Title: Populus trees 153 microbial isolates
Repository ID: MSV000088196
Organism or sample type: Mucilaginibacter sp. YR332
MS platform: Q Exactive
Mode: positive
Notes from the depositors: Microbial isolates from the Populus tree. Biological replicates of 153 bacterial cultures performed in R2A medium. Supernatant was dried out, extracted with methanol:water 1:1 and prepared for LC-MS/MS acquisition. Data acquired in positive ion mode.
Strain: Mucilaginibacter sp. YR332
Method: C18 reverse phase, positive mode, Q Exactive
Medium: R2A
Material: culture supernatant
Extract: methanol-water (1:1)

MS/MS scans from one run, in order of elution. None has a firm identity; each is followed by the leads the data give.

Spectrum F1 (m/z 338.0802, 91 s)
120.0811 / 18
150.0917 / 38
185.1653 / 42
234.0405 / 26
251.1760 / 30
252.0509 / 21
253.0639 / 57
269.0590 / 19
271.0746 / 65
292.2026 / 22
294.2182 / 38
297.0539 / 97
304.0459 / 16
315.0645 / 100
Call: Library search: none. No confident formula. By mass alone: 150.0917 C9H12NO+, 120.0811 C8H10N+.

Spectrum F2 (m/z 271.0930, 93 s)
112.0759 / 13 C6H10NO+
139.0868 / 11 C7H11N2O+
183.0768 / 20 C8H11N2O3+ loss of C3H4O3
229.0824 / 100 C9H13N2O5+ loss of C2H2O
230.0860 / 6
271.0931 / 5 C11H15N2O6+ precursor
Call: Ion C11H15N2O6+, likely [M+H]+ of C11H14N2O6; structure open. Class: Carboxylic acids and derivatives. (p = 0.89)

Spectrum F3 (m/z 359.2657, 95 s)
100.0395 / 5 C4H6NO2+
168.1023 / 14 C9H14NO2+
175.1445 / 11 C8H19N2O2+
185.1289 / 100 C9H17N2O2+
186.1322 / 6
194.0815 / 8 C10H12NO3+
211.1082 / 6
257.1501 / 9 C12H21N2O4+
359.2661 / 38 C17H35N4O4+ precursor
Call: Best ion formula, uncertain: C17H35N4O4+. (p = 0.53)

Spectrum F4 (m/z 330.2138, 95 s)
132.1022 / 7 C6H14NO2+
157.0975 / 5 C7H13N2O2+
171.0768 / 5 C7H11N2O3+
182.0927 / 7 C8H12N3O2+
199.1194 / 9 C8H15N4O2+
217.1301 / 100 C8H17N4O3+
218.1340 / 5
257.1503 / 4 C12H21N2O4+ loss of C2H7N3
330.2144 / 65 C14H28N5O4+ precursor
Call: Best ion formula, uncertain: C14H28N5O4+. (p = 0.77)

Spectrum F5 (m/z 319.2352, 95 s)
100.0395 / 6 C4H6NO2+
102.0916 / 14 C5H12NO+
119.1182 / 13 C5H15N2O+
154.0867 / 7 C8H12NO2+
165.1026 / 7 C9H13N2O+
201.1238 / 100 C9H17N2O3+
202.1273 / 5
203.0818 / 5
211.0872 / 9
245.0927 / 13
301.1189 / 10
319.2344 / 42 C14H31N4O4+ precursor
Call: Ion C14H31N4O4+, likely [M+H]+ of C14H30N4O4; structure open. (p = 0.87).
Structure candidates for C14H30N4O4 [M+H]+, most likely first: NCCCCCN(O)C(=O)CCC(=O)NCCCCCNO (in silico), p=0.15; NCCCCCN(O)C(=O)CCC(=O)N(O)CCCCCN (in silico), p=0.06; other, p=0.79

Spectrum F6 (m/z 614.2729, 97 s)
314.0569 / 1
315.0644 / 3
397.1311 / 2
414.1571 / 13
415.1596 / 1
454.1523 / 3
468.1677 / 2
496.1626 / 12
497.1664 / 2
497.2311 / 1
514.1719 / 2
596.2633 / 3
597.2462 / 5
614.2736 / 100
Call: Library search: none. No confident formula. Mass differences fit NH3 to 597.2462, H2O to 596.2633.

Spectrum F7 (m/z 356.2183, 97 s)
116.0708 / 12 C5H10NO2+
126.0916 / 9 C7H12NO+
128.1072 / 48 C7H14NO+
136.0760 / 9 C8H10NO+
168.1023 / 100 C9H14NO2+
169.1340 / 9 C9H17N2O+
197.1652 / 51 C11H21N2O+
199.1080 / 10 C9H15N2O3+
199.1809 / 36 C11H23N2O+
211.1082 / 26 C10H15N2O3+
212.0919 / 13 C10H14NO4+
294.2181 / 15 C16H28N3O2+ loss of CH2O3
312.2289 / 48 C16H30N3O3+ loss of CO2
356.2189 / 31 C17H30N3O5+ precursor
Call: Ion C17H30N3O5+, likely [M+H]+ of C17H29N3O5; structure open. (p = 0.75)

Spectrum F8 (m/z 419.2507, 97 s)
102.0915 / 7 C5H12NO+
119.1181 / 8 C5H15N2O+
154.0865 / 4 C8H12NO2+
165.1025 / 6 C9H13N2O+
201.1236 / 95 C9H17N2O3+
202.1272 / 5
283.1294 / 20
301.1400 / 71 C13H21N2O6+
302.1434 / 6
319.2346 / 100 C14H31N4O4+
320.2380 / 10
419.2508 / 28 C18H35N4O7+ precursor
Call: Tentatively bisucaberin B, NCCCCCN(O)C(=O)CCC(=O)NCCCCCN(O)C(=O)CCC(=O)O (C18H34N4O7, [M+H]+). Class: Fatty Acyls. (p = 0.60).
Structure candidates for C18H34N4O7 [M+H]+, most likely first: bisucaberin B, NCCCCCN(O)C(=O)CCC(=O)NCCCCCN(O)C(=O)CCC(=O)O, p=0.60; other, p=0.40

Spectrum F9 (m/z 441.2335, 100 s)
141.1000 / 7
169.1340 / 14 C9H17N2O+
197.1289 / 11 C10H17N2O2+
213.1238 / 8 C10H17N2O3+
227.1030 / 9 C10H15N2O4+
241.1165 / 30
245.1138 / 100 C10H17N2O5+
246.1174 / 7
326.1715 / 5 C15H24N3O5+
341.2170 / 52
342.2204 / 6
441.2338 / 17 C20H33N4O7+ precursor
Call: Ion C20H33N4O7+, likely [M+H]+ of C20H32N4O7; structure open. This scan alone may not settle the call. (p = 0.93)

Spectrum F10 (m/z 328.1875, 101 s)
111.0443 / 13 C6H7O2+
112.0760 / 7 C6H10NO+
126.0665 / 63 C5H8N3O+
136.0760 / 44 C8H10NO+
137.0793 / 9
221.0926 / 8
223.1447 / 13 C12H19N2O2+
227.1395 / 8 C11H19N2O3+
269.1502 / 12 C13H21N2O4+ loss of C2H5NO
282.1819 / 11 C14H24N3O3+ loss of CH2O2
286.1767 / 100 C13H24N3O4+ loss of C2H2O
287.1801 / 8
292.0611 / 8
328.1873 / 33 C15H26N3O5+ precursor
Call: Ion C15H26N3O5+, likely [M+H]+ of C15H25N3O5; structure open. (p = 0.74)

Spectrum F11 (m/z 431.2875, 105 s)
129.1025 / 8 C6H13N2O+
158.1180 / 12 C8H16NO2+
175.1444 / 4 C8H19N2O2+
197.1289 / 30 C10H17N2O2+
212.1400 / 5 C10H18N3O2+
215.1396 / 17 C10H19N2O3+
225.1604 / 8 C12H21N2O2+
229.1551 / 4 C11H21N2O3+
239.1396 / 35 C12H19N2O3+
257.1502 / 100 C12H21N2O4+
258.1538 / 9
275.1608 / 4 C12H23N2O5+
387.2610 / 6 C18H35N4O5+ loss of C2H4O
431.2874 / 59 C20H39N4O6+ precursor
Call: Best ion formula, uncertain: C20H39N4O6+. (p = 0.68)

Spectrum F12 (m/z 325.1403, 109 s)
137.0461 / 39
144.1022 / 100 C7H14NO2+
182.0452 / 12 C8H8NO4+
308.0771 / 8
Call: Best ion formula, uncertain: C15H21N2O6+. This scan alone may not settle the call. (p = 0.64)

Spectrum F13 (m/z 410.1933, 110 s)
112.1123 / 19 C7H14N+
128.1073 / 7 C7H14NO+
142.1230 / 5 C8H16NO+
185.1653 / 46 C10H21N2O+
229.1553 / 100 C11H21N2O3+
230.1589 / 7
251.1030 / 5 C12H15N2O4+
297.1088 / 15 C13H17N2O6+
Call: Best ion formula, uncertain: C19H28N3O7+. This scan alone may not settle the call. (p = 0.63)

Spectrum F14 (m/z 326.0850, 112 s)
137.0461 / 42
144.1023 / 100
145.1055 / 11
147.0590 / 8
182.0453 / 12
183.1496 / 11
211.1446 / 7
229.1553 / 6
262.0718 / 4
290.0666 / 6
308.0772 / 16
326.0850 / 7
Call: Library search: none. No confident formula. By mass alone: 144.1023 C7H14NO2+, 137.0461 C5H5N4O+.

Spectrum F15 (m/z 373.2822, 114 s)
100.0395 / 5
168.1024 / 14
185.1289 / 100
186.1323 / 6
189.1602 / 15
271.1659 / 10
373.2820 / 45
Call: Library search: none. Formula candidates: C18H37N4O4+, score 0.10. By mass alone: 168.1024 C9H14NO2+.
